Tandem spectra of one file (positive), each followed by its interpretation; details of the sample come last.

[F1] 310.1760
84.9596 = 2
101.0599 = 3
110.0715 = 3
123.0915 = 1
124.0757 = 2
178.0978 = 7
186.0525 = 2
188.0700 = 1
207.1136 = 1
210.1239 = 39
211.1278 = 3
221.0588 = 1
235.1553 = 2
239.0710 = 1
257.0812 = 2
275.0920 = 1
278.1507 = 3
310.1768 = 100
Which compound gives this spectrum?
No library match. Formula candidates: C15H24N3O4+ 0.44. Low-mass fragments fit 124.0757 C7H10NO+, 110.0715 C5H8N3+, 101.0599 C5H9O2+. RT 8.1 min.

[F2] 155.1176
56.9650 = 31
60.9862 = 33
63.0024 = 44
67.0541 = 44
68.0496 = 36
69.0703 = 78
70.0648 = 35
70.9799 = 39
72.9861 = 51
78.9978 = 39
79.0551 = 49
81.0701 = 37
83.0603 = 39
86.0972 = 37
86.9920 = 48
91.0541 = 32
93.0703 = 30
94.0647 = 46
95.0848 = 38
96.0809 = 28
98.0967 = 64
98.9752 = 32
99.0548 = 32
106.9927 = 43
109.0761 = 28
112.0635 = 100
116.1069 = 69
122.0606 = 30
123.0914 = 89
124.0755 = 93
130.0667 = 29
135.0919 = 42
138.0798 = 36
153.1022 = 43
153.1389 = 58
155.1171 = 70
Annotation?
C8H15N2O+; most likely C8H14N2O as [M+H]+. No structure assigned. RT 8.1 min.
Peaks: 67.0541 C5H7+ (loss of C3H8N2O) | 68.0496 C4H6N+ (loss of C4H9NO) | 69.0703 C5H9+ (loss of C3H6N2O) | 70.0648 C4H8N+ (loss of C4H7NO) | 79.0551 C6H7+ (loss of C2H8N2O) | 81.0701 C6H9+ (loss of C2H6N2O) | 83.0603 C4H7N2+ (loss of C4H8O) | 86.0972 C5H12N+ (loss of C3H3NO) | 91.0541 C7H7+ (loss of CH8N2O) | 93.0703 C7H9+ (loss of CH6N2O) | 94.0647 C6H8N+ (loss of C2H7NO) | 95.0848 C7H11+ (loss of CH4N2O) | 96.0809 C6H10N+ (loss of C2H5NO) | 98.0967 C6H12N+ (loss of C2H3NO) | 99.0548 C4H7N2O+ (loss of C4H8) | 109.0761 C6H9N2+ (loss of C2H6O) | 116.1069 C6H14NO+ (loss of C2HN) | 123.0914 C7H11N2+ (loss of CH4O) | 124.0755 C7H10NO+ (loss of CH5N) | 155.1171 C8H15N2O+ (precursor)

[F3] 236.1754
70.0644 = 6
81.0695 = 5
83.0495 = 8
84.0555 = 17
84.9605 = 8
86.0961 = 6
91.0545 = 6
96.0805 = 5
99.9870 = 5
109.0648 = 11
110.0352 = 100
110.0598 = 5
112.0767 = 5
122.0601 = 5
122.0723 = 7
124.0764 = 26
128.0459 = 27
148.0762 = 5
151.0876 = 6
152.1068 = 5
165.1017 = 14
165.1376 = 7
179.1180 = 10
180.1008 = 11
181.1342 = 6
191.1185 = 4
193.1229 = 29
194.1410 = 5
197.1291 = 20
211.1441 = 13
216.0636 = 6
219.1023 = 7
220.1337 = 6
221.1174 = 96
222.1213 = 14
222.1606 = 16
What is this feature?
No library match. Formula: undetermined. Low-mass fragments fit 152.1068 C9H14NO+, 124.0764 C7H10NO+, 122.0601 C7H8NO+, 110.0598 C6H8NO+, 110.0352 C4H4N3O+, 109.0648 C7H9O+, 91.0545 C7H7+, 86.0961 C5H12N+, 84.0555 C3H6N3+, 83.0495 C5H7O+. RT 8.2 min.

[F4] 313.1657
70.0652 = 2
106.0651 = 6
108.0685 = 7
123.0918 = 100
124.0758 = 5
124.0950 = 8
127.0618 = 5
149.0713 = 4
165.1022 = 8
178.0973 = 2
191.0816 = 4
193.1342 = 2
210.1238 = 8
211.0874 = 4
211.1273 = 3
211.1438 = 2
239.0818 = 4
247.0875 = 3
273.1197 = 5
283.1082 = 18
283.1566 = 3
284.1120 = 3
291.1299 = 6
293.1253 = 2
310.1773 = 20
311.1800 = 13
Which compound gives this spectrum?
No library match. Formula candidates: C17H21N4O2+ 0.42. Low-mass fragments fit 165.1022 C9H13N2O+, 123.0918 C7H11N2+, 106.0651 C7H8N+. RT 8.3 min.

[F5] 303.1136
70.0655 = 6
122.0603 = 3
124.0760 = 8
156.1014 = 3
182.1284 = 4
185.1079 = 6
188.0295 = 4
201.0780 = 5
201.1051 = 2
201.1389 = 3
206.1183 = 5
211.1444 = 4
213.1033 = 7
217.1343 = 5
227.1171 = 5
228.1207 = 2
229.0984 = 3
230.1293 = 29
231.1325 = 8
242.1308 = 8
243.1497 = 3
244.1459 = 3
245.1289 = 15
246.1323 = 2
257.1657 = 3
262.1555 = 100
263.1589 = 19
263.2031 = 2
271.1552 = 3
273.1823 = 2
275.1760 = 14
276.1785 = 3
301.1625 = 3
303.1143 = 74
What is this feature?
Best ion formula, uncertain: C14H20N2NaO2S+. This ion alone may not settle the call. Some main peaks are unassigned, so the spectrum may be mixed. RT 8.4 min.

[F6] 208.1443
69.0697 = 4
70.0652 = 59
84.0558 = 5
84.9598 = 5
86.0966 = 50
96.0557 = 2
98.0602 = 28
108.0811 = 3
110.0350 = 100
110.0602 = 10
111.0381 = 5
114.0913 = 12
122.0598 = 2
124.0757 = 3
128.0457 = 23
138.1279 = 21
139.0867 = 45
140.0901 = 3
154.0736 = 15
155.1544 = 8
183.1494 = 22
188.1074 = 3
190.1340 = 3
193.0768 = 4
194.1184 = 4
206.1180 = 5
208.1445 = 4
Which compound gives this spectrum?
Best ion formula, uncertain: C11H18N3O+. RT 8.5 min.
Peaks: 70.0652 C4H8N+ (loss of C7H10N2O) | 84.0558 C3H6N3+ (loss of C8H12O) | 86.0966 C5H12N+ (loss of C6H6N2O) | 98.0602 C5H8NO+ (loss of C6H10N2) | 110.0350 C4H4N3O+ (loss of C7H14) | 110.0602 C6H8NO+ (loss of C5H10N2) | 114.0913 C6H12NO+ (loss of C5H6N2) | 138.1279 C9H16N+ (loss of C2H2N2O) | 139.0867 C7H11N2O+ (loss of C4H7N) | 208.1445 C11H18N3O+ (precursor)

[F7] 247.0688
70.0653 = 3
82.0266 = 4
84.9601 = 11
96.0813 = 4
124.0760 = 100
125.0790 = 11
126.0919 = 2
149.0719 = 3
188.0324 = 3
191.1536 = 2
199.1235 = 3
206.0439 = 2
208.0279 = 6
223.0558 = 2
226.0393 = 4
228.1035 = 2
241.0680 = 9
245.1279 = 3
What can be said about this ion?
Best ion formula, uncertain: C10H12N2NaO4+. RT 8.5 min.
Peaks: 124.0760 C7H10NO+ (loss of C3H2NNaO3)

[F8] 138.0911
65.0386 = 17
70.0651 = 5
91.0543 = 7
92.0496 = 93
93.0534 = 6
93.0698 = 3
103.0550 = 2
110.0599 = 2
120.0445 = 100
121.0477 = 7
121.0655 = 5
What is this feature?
Ion formula C8H12NO+; adduct and structure open. RT 8.7 min.
Peaks: 65.0386 C5H5+ (loss of C3H7NO) | 70.0651 C4H8N+ (loss of C4H4O) | 91.0543 C7H7+ (loss of CH5NO) | 92.0496 C6H6N+ (loss of C2H6O) | 121.0655 C8H9O+ (loss of NH3)

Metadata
Sample origin: Streptomyces
Instrument: maXis
Preparation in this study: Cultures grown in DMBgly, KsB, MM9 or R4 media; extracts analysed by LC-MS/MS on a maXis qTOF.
Strain: SW4
Medium: R4
Project: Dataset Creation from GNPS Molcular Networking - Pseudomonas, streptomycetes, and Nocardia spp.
